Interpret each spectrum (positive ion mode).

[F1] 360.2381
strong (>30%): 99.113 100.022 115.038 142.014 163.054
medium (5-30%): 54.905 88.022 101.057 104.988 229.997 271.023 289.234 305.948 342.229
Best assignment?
Best ion formula, uncertain: C18H34NO6+. RT 0.9 min.

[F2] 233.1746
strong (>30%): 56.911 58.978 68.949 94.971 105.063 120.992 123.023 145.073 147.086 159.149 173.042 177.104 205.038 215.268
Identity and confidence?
Formula: undetermined. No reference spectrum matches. RT 0.9 min.

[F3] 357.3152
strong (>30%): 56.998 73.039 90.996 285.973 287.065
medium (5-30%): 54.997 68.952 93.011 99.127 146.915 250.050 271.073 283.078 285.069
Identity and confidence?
Formula: undetermined. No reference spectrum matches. RT 0.9 min.

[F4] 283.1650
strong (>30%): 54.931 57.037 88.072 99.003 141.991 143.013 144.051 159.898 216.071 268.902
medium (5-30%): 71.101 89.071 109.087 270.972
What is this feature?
Best ion formula, uncertain: C14H23N2O4+. A better scan would help confirm this. Some main peaks are unassigned, so the spectrum may be mixed. RT 0.9 min.

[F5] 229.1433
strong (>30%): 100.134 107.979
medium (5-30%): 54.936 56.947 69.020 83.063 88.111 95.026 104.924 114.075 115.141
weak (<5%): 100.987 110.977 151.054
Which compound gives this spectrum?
Best ion formula, uncertain: C12H21O4+. This ion alone may not settle the call. Some main peaks are unassigned, so the spectrum may be mixed. RT 0.9 min.

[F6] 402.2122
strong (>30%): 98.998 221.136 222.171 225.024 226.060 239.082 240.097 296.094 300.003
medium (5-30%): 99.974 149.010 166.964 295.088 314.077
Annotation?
Reads as siloxane background ion. A better scan would help confirm this. Estimated probability 0.93. RT 0.9 min.

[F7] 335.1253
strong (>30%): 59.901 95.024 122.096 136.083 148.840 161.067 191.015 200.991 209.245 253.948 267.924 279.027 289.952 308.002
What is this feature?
Formula: undetermined. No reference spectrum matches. RT 0.9 min.

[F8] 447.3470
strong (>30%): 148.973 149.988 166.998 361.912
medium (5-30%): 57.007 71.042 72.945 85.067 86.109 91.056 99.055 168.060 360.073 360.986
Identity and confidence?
Best ion formula, uncertain: C28H47O4+. Some main peaks are unassigned, so the spectrum may be mixed. RT 0.9 min.

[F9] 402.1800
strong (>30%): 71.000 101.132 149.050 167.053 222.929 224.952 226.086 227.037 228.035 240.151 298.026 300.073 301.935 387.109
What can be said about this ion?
Formula: undetermined. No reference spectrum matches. RT 0.9 min.

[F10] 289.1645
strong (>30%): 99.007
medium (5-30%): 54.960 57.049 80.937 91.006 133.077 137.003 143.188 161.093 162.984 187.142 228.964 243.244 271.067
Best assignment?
Best ion formula, uncertain: C14H25O6+. Some main peaks are unassigned, so the spectrum may be mixed. RT 0.9 min.

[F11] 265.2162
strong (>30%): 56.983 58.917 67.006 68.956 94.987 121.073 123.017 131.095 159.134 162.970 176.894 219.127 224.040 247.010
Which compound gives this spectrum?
Formula: undetermined. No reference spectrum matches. RT 0.9 min.

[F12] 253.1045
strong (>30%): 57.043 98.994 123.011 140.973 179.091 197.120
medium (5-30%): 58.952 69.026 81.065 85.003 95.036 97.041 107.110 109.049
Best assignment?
Formula: undetermined. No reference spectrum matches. RT 0.9 min.

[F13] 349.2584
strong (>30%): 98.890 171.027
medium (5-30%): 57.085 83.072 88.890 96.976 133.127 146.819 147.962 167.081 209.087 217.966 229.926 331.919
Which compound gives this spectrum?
Formula: undetermined. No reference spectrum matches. RT 1.0 min.

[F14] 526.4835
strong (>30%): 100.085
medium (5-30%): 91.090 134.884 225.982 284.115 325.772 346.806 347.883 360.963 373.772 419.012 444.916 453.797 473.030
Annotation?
Best ion formula, uncertain: C32H64NO4+. A better scan would help confirm this. Some main peaks are unassigned, so the spectrum may be mixed. RT 1.0 min.

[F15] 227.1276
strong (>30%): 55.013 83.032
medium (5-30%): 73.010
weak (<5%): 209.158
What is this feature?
Ion formula C12H19O4+; adduct and structure open. A better scan would help confirm this. Some main peaks are unassigned, so the spectrum may be mixed. RT 1.0 min.

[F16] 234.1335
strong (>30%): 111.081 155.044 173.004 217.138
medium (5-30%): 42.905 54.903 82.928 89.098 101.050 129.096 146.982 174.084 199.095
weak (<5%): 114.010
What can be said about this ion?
Best ion formula, uncertain: C10H20NO5+. This ion alone may not settle the call. Some main peaks are unassigned, so the spectrum may be mixed. RT 1.0 min.

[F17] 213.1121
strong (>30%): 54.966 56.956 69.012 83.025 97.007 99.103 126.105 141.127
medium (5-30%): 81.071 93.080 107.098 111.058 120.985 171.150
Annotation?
Formula: undetermined. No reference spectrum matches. RT 1.0 min.

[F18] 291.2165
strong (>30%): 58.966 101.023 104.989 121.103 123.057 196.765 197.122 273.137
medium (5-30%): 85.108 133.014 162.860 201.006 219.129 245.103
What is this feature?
Formula: undetermined. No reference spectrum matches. RT 1.0 min.

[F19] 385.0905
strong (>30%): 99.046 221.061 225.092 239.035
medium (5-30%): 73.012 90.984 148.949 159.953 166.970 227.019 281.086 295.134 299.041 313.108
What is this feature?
Reads as siloxane background ion. A better scan would help confirm this. Estimated probability 0.93. RT 1.0 min.

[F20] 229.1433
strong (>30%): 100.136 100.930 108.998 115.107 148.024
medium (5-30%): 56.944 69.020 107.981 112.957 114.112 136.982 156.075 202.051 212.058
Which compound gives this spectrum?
Best ion formula, uncertain: C12H21O4+. This ion alone may not settle the call. Some main peaks are unassigned, so the spectrum may be mixed. RT 1.0 min.

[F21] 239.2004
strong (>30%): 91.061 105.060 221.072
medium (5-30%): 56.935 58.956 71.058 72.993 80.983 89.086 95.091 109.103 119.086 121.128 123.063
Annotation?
Best ion formula, uncertain: C15H27O2+. Some main peaks are unassigned, so the spectrum may be mixed. RT 1.0 min.

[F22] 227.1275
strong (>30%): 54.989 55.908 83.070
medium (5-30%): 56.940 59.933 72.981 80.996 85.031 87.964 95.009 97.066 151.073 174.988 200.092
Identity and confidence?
Ion formula C12H19O4+; adduct and structure open. A better scan would help confirm this. Some main peaks are unassigned, so the spectrum may be mixed. RT 1.0 min.

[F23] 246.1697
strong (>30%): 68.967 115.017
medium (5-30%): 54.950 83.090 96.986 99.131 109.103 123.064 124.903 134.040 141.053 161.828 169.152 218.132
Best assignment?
Best ion formula, uncertain: C12H24NO4+. RT 1.0 min.

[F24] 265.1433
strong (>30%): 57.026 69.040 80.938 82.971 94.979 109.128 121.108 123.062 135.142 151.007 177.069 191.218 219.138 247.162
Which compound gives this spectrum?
Best ion formula, uncertain: C15H21O4+. Some main peaks are unassigned, so the spectrum may be mixed. RT 1.0 min.

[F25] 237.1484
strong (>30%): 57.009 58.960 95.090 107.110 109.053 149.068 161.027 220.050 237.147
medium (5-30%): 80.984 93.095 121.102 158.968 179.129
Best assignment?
Best ion formula, uncertain: C14H21O3+. Some main peaks are unassigned, so the spectrum may be mixed. RT 1.0 min.

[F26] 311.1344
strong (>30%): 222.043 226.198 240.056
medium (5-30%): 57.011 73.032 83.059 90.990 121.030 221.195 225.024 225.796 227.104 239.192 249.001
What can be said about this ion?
Reads as siloxane background ion. A better scan would help confirm this. Estimated probability 0.93. RT 1.0 min.

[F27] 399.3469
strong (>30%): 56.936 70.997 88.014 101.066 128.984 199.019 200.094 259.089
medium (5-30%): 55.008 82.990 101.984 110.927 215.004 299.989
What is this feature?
Best ion formula, uncertain: C24H47O4+. A better scan would help confirm this. Some main peaks are unassigned, so the spectrum may be mixed. RT 1.0 min.

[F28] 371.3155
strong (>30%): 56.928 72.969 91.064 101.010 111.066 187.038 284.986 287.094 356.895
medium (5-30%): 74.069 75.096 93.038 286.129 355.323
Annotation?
Best ion formula, uncertain: C22H43O4+. Some main peaks are unassigned, so the spectrum may be mixed. RT 1.0 min.

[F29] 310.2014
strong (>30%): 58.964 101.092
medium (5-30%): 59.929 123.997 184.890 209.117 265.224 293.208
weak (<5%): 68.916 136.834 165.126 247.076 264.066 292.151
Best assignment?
Best ion formula, uncertain: C17H28NO4+. Some main peaks are unassigned, so the spectrum may be mixed. RT 1.0 min.

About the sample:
Organism or sample type: Homo sapiens
Acquired on: Orbitrap Eclipse
Study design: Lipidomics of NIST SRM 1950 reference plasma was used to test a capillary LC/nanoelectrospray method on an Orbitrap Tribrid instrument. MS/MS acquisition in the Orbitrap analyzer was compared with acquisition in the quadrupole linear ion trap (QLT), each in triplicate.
Method: MS/MS in quadrupole linear ion trap
Material: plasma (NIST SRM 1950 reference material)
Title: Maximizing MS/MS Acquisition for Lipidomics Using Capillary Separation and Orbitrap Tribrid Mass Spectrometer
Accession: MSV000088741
